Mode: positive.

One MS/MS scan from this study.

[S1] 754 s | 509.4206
55.0550 38 C4H7+
57.0707 39 C4H9+
67.0550 50 C5H7+
69.0706 100 C5H9+
81.0706 70 C6H9+
83.0862 95 C6H11+
95.0861 97 C7H11+
97.1018 64 C7H13+
107.0860 48 C8H11+
109.1017 86 C8H13+
121.1015 82
135.1170 83
174.1278 65
215.0976 45
215.1107 76
283.2271 58
305.0863 71
331.2166 47
Annotation?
Tentative composition C31H57O5+.
